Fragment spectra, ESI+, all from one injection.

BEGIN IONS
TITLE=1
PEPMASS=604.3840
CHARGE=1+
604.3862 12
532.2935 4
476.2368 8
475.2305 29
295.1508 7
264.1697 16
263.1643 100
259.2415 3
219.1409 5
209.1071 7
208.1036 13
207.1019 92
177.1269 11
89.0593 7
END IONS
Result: Likely Cc1cc(CCC(=O)OCCOCCOCCOC(=O)CCc2cc(C)c(O)c(C(C)(C)C)c2)cc(C(C)(C)C)c1O (C34H50O8, [M+NH4]+). Class: Benzene and substituted derivatives. Confidence 0.73. RT = 657 s.
Ranked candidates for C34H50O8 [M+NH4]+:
Cc1cc(CCC(=O)OCCOCCOCCOC(=O)CCc2cc(C)c(O)c(C(C)(C)C)c2)cc(C(C)(C)C)c1O 73%
Cc1cc(O)c(C(C)(C)C)cc1CCC(=O)OCCOCCOCCOC(=O)CCc1cc(C(C)(C)C)c(O)cc1C 5%
none of these 22%
Annotated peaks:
604.3862 C34H54NO8+ precursor
475.2305 C26H35O8+
263.1643 C16H23O3+ (*CCOC(=O)CCc1cc(C)c(O)c(C(C)(C)C)c1)
207.1019 C12H15O3+
177.1269 C12H17O+ (*Cc1cc(C)c(O)c(C(C)(C)C)c1)

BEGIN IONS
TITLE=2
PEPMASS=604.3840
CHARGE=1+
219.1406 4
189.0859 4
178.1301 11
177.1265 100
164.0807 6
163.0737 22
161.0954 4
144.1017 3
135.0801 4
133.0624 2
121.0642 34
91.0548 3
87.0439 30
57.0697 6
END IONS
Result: Likely Cc1cc(CCC(=O)OCCOCCOCCOC(=O)CCc2cc(C)c(O)c(C(C)(C)C)c2)cc(C(C)(C)C)c1O (C34H50O8, [M+NH4]+). Confidence 0.71. RT = 657 s.
Ranked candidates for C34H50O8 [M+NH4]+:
Cc1cc(CCC(=O)OCCOCCOCCOC(=O)CCc2cc(C)c(O)c(C(C)(C)C)c2)cc(C(C)(C)C)c1O 71%
Cc1cc(CCC(=O)OCCOCCOCCOC(=O)CCc2cc(C)c(O)c(C(C)(C)C)c2)cc(CC(C)C)c1O 3%
none of these 26%
Annotated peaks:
177.1265 C12H17O+ (*Cc1cc(C)c(O)c(C(C)(C)C)c1)
121.0642 C8H9O+
87.0439 C4H7O2+
57.0697 C4H9+ (*C(C)(C)C)

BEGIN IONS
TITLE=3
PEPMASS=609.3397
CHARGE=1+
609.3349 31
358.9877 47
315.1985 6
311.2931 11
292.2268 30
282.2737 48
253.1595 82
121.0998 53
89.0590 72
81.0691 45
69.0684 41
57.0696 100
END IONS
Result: Tentative composition C34H50NaO8+. A better scan would help confirm this. Confidence 0.69. RT = 658 s.
Annotated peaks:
609.3349 C34H50NaO8+ precursor
311.2931 C20H39O2+
253.1595 C18H21O+
81.0691 C6H9+
57.0696 C4H9+

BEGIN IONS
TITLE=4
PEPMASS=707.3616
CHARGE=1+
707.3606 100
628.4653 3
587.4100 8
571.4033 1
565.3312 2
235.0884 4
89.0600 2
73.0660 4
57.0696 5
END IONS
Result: Low-mass fragments fit 89.0600 C4H9O2+, 57.0696 C4H9+. RT = 658 s

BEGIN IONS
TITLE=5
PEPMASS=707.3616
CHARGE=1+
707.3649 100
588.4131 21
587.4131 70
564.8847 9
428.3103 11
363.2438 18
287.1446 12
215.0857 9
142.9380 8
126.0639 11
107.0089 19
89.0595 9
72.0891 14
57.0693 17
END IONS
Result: Low-mass fragments fit 89.0595 C4H9O2+, 57.0693 C4H9+. RT = 658 s

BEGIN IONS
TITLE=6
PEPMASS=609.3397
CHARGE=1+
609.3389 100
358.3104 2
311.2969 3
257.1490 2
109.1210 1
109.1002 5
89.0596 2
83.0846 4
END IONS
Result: Tentative composition C34H50NaO8+. A better scan would help confirm this. Confidence 0.69. RT = 659 s.
Annotated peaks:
609.3389 C34H50NaO8+ precursor
109.1002 C8H13+
83.0846 C6H11+

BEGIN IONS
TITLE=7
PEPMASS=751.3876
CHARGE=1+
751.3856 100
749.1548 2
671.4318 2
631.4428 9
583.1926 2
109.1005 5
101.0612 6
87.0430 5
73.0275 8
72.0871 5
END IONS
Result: Precursor loses SO3 to 671.4318. Low-mass fragments fit 109.1005 C8H13+, 73.0275 C3H5O2+. RT = 659 s

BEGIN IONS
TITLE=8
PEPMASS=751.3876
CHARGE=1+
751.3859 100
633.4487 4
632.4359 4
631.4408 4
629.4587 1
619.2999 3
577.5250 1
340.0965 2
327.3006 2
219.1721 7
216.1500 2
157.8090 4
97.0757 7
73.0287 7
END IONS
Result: Low-mass fragments fit 97.0757 C5H9N2+, 73.0287 C3H5O2+. RT = 661 s

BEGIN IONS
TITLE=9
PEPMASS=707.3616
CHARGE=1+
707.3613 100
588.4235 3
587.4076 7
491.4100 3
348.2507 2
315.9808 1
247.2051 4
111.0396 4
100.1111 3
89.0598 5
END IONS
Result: Low-mass fragments fit 100.1111 C6H14N+, 89.0598 C4H9O2+. RT = 663 s

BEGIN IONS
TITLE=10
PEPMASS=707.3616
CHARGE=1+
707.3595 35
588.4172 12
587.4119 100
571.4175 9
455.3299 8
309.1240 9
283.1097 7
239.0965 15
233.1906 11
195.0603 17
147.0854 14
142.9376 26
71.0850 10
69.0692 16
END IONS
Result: Low-mass fragments fit 71.0850 C5H11+, 69.0692 C5H9+. RT = 664 s

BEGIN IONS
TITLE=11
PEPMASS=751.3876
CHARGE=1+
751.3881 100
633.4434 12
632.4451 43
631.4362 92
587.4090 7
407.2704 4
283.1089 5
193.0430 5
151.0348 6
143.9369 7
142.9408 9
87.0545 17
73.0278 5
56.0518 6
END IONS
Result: Low-mass fragments fit 87.0545 C3H7N2O+, 73.0278 C3H5O2+. RT = 665 s

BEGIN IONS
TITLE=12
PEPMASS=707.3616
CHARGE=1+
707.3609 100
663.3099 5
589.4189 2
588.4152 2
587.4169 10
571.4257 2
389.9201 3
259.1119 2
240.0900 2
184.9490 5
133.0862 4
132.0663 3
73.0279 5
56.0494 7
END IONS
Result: Low-mass fragments fit 132.0663 C5H10NO3+, 73.0279 C3H5O2+, 56.0494 C3H6N+. RT = 665 s

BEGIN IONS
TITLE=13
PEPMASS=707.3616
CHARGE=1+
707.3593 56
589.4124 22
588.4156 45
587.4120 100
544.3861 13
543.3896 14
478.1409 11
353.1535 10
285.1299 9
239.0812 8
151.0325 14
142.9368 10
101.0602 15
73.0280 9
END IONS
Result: Low-mass fragments fit 101.0602 C5H9O2+, 73.0280 C3H5O2+. RT = 665 s

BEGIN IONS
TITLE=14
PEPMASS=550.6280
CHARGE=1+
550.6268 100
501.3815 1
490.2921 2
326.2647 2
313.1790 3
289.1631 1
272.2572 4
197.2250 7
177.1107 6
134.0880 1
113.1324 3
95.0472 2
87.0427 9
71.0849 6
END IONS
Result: Tentative composition C38H80N+. RT = 666 s

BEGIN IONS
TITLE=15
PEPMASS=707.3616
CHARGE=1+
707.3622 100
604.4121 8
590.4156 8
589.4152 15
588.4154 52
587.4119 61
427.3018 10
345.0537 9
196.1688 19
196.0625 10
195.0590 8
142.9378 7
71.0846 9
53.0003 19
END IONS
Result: Low-mass fragments fit 71.0846 C5H11+. RT = 666 s

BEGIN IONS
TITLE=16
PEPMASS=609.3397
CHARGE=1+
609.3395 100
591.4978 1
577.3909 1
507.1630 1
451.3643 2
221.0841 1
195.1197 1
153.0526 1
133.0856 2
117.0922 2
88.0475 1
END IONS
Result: Tentative composition C34H50NaO8+. A better scan would help confirm this. RT = 667 s

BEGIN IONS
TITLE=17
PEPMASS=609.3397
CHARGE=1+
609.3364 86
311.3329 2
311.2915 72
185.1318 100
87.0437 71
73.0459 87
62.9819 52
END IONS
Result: Tentative composition C34H50NaO8+. A better scan would help confirm this. RT = 667 s

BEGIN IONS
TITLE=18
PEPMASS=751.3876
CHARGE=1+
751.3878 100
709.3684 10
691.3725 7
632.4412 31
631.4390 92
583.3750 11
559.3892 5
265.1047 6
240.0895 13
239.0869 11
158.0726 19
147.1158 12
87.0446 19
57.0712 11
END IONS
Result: Low-mass fragments fit 147.1158 C11H15+, 87.0446 C4H7O2+. RT = 669 s

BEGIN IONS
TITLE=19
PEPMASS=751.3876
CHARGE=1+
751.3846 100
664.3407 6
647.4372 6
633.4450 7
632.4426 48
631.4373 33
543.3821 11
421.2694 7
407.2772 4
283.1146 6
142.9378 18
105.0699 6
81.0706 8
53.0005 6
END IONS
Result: Low-mass fragments fit 105.0699 C8H9+, 81.0706 C6H9+. RT = 670 s

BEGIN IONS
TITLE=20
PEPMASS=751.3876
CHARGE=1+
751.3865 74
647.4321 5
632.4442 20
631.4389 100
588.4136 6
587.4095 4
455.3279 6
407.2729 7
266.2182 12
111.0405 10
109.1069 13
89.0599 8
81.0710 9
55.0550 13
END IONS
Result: Low-mass fragments fit 89.0599 C4H9O2+, 55.0550 C4H7+. RT = 670 s

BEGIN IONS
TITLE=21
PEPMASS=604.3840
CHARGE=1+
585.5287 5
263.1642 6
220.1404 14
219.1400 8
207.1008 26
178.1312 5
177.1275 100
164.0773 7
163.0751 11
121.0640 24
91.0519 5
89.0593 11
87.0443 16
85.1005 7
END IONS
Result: Likely Cc1cc(CCC(=O)OCCOCCOCCOC(=O)CCc2cc(C)c(O)c(C(C)(C)C)c2)cc(C(C)(C)C)c1O (C34H50O8, [M+NH4]+). Confidence 0.82. RT = 671 s.
Ranked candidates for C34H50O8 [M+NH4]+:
Cc1cc(CCC(=O)OCCOCCOCCOC(=O)CCc2cc(C)c(O)c(C(C)(C)C)c2)cc(C(C)(C)C)c1O 82%
none of these 18%
Annotated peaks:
263.1642 C16H23O3+ (*CCOC(=O)CCc1cc(C)c(O)c(C(C)(C)C)c1)
207.1008 C12H15O3+
177.1275 C12H17O+ (*Cc1cc(C)c(O)c(C(C)(C)C)c1)
163.0751 C10H11O2+
121.0640 C8H9O+
87.0443 C4H7O2+
85.1005 C6H13+

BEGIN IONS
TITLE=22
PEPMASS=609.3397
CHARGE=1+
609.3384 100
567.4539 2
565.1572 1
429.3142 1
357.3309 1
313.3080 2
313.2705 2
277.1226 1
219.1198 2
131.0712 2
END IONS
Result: Tentative composition C34H50NaO8+. A better scan would help confirm this. RT = 671 s

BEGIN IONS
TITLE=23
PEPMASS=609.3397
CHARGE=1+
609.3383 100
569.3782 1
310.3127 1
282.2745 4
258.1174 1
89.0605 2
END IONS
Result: Tentative composition C34H50NaO8+. A better scan would help confirm this. RT = 671 s

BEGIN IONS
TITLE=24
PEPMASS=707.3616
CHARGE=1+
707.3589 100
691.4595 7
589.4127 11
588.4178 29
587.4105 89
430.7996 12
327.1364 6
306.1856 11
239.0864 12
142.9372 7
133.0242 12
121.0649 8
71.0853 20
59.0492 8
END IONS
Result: Low-mass fragments fit 121.0649 C8H9O+, 71.0853 C5H11+, 59.0492 C3H7O+. RT = 672 s

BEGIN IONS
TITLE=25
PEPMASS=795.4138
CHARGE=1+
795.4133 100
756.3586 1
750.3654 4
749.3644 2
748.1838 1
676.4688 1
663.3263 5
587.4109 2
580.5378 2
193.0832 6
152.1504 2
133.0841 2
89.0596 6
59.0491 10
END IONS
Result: Low-mass fragments fit 89.0596 C4H9O2+, 59.0491 C3H7O+. RT = 673 s

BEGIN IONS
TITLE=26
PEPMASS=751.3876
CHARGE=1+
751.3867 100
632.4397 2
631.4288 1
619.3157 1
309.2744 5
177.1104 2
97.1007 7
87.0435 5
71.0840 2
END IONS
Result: Low-mass fragments fit 97.1007 C7H13+, 87.0435 C4H7O2+. RT = 674 s

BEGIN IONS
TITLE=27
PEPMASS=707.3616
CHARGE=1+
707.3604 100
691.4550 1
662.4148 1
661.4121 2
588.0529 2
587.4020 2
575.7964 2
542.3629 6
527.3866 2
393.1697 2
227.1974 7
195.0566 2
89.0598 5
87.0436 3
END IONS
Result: Low-mass fragments fit 89.0598 C4H9O2+, 87.0436 C4H7O2+. RT = 675 s

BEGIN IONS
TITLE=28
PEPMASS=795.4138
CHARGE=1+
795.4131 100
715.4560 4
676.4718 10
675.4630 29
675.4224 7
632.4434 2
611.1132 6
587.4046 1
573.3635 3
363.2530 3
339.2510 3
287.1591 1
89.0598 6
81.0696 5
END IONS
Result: Precursor loses SO3 to 715.4560. Low-mass fragments fit 89.0598 C4H9O2+, 81.0696 C6H9+. RT = 676 s

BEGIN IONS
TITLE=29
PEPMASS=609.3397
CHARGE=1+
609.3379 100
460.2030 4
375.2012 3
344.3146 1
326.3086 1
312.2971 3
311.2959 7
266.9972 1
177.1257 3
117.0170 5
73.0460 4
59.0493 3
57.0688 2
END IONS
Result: Tentative composition C34H50NaO8+. A better scan would help confirm this. RT = 676 s

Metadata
MS platform: 6545 Q-TOF LC/MS
Sample: method: Agilent 6545 Q-TOF LC/MS; run type: blank
Data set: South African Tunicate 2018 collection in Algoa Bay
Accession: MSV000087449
